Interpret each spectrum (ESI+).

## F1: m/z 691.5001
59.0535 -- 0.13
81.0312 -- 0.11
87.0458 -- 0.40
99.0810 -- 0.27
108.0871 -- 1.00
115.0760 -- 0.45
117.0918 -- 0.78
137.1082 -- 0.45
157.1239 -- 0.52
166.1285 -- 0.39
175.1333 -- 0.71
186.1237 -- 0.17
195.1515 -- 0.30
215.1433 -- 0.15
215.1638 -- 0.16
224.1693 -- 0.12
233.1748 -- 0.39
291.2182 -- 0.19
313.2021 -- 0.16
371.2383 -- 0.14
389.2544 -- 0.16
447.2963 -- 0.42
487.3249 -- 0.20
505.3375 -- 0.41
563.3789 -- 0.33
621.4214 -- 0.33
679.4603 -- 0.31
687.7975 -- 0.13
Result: By mass alone: 137.1082 C8H13N2+, 87.0458 C4H7O2+. tR 722 s.

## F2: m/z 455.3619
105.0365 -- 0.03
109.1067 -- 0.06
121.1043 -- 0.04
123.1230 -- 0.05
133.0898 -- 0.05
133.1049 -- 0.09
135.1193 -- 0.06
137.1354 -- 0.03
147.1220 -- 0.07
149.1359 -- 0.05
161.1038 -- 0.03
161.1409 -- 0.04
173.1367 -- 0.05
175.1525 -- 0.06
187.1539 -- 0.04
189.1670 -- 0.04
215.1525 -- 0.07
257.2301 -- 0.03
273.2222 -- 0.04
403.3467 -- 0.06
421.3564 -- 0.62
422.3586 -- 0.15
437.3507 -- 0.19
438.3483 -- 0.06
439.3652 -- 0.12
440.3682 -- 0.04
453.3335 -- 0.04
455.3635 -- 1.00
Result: Mass differences fit H2O to 437.3507. By mass alone: 161.1409 C6H17N4O+. tR 486 s.

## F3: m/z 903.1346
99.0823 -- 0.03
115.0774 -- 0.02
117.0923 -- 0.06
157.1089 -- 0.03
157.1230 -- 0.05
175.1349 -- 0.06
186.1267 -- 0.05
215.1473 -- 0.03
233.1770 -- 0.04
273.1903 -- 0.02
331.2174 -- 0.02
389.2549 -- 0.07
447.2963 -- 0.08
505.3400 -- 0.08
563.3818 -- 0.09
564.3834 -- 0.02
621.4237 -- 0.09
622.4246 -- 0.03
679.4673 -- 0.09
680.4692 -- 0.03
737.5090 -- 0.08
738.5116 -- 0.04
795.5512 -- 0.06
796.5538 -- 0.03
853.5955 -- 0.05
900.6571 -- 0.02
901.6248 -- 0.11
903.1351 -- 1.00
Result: By mass alone: 115.0774 C6H11O2+, 99.0823 C6H11O+. tR 629 s.

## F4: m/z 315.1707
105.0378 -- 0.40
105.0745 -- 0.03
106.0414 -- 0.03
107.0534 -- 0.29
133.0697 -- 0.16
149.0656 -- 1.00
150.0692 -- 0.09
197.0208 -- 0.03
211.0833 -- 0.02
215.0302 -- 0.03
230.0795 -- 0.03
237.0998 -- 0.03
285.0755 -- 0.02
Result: Ion formula probably C18H23N2O3+. Another ion of the same compound would help confirm this. Some main peaks are unassigned, so the spectrum may be mixed. tR 222 s.

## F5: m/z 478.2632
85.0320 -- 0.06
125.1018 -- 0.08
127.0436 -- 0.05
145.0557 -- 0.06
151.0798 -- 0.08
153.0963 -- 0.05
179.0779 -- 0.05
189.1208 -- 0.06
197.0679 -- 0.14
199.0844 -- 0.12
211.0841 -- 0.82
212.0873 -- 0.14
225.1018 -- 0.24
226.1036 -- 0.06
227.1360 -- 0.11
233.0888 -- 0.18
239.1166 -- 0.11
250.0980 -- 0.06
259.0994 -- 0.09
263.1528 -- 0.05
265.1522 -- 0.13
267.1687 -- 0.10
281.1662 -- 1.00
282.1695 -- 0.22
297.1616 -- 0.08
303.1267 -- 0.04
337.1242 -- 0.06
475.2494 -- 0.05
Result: Tentative formulas, best first: C26H40NO5S+ (score 0.20, explains 93%). tR 257 s.

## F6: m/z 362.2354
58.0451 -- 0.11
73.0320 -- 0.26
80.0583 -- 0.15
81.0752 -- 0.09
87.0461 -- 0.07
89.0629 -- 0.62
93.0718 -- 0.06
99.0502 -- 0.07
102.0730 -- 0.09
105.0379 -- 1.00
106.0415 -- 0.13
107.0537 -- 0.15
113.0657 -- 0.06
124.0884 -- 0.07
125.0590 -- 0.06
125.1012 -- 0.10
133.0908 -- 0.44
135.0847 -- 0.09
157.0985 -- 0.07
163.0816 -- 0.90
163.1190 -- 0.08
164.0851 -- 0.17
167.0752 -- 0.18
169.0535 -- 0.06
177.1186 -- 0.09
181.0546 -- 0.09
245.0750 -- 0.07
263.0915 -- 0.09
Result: By mass alone: 93.0718 C7H9+, 87.0461 C4H7O2+. tR 216 s.

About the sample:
Species: Homo sapiens
Mass spectrometer: maXis
Preparation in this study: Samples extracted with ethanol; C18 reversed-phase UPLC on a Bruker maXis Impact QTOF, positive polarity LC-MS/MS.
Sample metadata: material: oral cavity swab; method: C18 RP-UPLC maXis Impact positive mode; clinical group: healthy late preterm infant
